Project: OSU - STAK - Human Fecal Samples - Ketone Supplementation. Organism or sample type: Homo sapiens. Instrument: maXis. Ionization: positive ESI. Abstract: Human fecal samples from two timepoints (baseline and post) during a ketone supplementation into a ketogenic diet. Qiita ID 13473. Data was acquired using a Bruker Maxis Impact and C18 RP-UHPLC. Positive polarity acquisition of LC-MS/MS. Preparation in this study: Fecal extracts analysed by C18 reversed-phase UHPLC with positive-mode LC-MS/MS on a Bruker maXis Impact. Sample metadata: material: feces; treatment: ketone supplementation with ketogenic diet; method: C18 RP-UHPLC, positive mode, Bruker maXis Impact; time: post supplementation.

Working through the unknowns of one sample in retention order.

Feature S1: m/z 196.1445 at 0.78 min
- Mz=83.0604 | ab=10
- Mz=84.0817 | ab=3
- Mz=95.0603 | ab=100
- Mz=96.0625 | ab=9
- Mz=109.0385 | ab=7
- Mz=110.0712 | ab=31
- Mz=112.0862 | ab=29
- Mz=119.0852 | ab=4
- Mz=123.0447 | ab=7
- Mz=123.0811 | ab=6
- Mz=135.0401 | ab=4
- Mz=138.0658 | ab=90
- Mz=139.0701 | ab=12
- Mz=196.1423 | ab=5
Likely formula C10H17N3O ([M+H]+, ion C10H18N3O+).
Peak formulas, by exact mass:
  m/z 196.1423 precursor
  m/z 138.0658 C6H8N3O+ (C4H10 lost)
  m/z 123.0811 C8H11O+ (C2H7N3 lost)
  m/z 112.0862 C5H10N3+ (C5H8O lost)
  m/z 110.0712 C5H8N3+ (C5H10O lost)
  m/z 109.0385 C5H5N2O+ (C5H13N lost)
  m/z 95.0603 C5H7N2+
  m/z 83.0604 C4H7N2+

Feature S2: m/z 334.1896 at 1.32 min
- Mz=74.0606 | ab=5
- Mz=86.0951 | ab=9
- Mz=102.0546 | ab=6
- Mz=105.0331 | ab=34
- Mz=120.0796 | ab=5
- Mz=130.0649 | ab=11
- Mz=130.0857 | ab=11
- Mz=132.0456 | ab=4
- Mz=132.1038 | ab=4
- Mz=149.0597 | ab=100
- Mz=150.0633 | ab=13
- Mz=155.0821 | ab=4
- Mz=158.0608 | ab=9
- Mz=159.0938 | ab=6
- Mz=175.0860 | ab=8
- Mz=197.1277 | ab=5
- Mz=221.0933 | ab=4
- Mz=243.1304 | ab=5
By mass alone: 130.0649 C9H8N+, 102.0546 C4H8NO2+.

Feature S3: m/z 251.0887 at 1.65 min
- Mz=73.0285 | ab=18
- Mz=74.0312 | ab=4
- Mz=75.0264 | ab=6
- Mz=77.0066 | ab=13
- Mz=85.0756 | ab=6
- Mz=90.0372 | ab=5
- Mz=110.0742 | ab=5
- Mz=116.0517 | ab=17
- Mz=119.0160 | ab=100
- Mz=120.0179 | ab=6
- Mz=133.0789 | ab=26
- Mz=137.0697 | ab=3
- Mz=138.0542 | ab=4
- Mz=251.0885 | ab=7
Tentative formulas, best first: C9H19N2O2S2+ (57% of fragment height). Top candidate: [M+H]+ of C9H18N2O2S2. Assuming C9H19N2O2S2+: fragment formulas: 133.0789 C5H13N2S+, 119.0160 C4H7O2S+, 116.0517 C5H10NS+, 90.0372 C3H8NS+, 85.0756 C4H9N2+, 75.0264 C3H7S+, 73.0285 C3H5O2+.

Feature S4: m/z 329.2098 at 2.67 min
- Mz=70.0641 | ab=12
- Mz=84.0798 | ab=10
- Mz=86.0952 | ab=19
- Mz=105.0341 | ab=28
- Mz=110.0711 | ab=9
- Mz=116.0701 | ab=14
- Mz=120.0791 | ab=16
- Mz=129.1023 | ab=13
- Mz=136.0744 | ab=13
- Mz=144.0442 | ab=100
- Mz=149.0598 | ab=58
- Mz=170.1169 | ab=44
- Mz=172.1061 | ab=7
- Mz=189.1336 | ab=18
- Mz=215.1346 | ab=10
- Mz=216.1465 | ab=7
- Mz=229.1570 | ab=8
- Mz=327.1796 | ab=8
By mass alone: 129.1023 C6H13N2O+, 116.0701 C5H10NO2+, 110.0711 C5H8N3+.

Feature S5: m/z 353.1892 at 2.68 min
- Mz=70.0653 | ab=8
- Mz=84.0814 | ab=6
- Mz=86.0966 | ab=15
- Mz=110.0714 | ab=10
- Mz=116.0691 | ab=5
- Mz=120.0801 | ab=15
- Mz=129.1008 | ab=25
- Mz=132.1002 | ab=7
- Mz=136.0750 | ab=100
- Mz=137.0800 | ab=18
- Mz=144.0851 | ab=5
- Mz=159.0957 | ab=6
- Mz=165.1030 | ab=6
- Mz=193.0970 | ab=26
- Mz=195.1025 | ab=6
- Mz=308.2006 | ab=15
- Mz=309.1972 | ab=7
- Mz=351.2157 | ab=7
Tentative composition C18H29N2O3S+.
Ranked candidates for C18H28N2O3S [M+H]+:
  Almokalant, CCCS(=O)CCCN(CC)CC(O)COc1ccc(C#N)cc1: 0.07
  CC1CCN(CCC2CCCN2S(=O)(=O)c2cccc(O)c2)CC1: 0.04
  something else: 0.89
Peak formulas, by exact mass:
  m/z 193.0970 C10H13N2O2+
  m/z 159.0957 C7H15N2S+
  m/z 136.0750 C8H10NO+
  m/z 120.0801 C8H10N+
  m/z 86.0966 C5H12N+
  m/z 84.0814 C5H10N+
  m/z 70.0653 C4H8N+

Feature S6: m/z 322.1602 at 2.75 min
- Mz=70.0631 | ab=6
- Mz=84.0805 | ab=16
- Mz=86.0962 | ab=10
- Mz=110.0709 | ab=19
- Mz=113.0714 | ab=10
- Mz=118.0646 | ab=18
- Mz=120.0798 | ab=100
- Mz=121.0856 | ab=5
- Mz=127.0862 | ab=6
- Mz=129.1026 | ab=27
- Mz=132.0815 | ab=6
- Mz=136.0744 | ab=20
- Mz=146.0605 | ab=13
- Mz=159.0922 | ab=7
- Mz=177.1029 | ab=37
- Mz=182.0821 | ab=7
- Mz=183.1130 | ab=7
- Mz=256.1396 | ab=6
By mass alone: 129.1026 C6H13N2O+, 127.0862 C6H11N2O+, 118.0646 C8H8N+, 113.0714 C5H9N2O+, 110.0709 C5H8N3+, 86.0962 C5H12N+, 84.0805 C5H10N+. Commonly read as 110.0709 (histidine immonium), 84.0805 (lysine or pipecolate immonium), though other structures fit.

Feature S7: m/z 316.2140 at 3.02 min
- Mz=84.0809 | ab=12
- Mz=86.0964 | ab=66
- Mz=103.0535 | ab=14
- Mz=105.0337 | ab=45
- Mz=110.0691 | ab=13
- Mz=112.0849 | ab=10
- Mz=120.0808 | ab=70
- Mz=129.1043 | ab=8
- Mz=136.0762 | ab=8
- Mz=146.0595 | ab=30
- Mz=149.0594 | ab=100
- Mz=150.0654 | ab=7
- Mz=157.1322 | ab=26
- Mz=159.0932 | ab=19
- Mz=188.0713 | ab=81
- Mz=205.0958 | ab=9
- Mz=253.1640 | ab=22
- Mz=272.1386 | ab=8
By mass alone: 103.0535 C8H7+, 86.0964 C5H12N+, 84.0809 C5H10N+. Commonly read as 86.0964 (leucine or isoleucine immonium), though other structures fit.

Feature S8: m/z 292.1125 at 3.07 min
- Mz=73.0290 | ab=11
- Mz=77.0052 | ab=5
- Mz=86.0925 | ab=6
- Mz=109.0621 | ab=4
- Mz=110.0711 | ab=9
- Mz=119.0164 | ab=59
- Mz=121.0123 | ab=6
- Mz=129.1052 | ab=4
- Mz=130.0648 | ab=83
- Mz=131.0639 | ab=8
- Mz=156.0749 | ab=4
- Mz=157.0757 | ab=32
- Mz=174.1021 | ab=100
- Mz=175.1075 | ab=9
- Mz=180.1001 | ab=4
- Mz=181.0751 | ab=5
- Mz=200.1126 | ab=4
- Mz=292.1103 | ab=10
Tentative composition C14H18N3O2S+.
Peak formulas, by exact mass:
  m/z 292.1103 precursor
  m/z 181.0751 C12H9N2+
  m/z 174.1021 C10H12N3+
  m/z 157.0757 C10H9N2+
  m/z 131.0639 C5H11N2S+
  m/z 130.0648 C9H8N+
  m/z 119.0164 C4H7O2S+
  m/z 110.0711 C5H8N3+
  m/z 77.0052 C2H5OS+
  m/z 73.0290 C3H5O2+
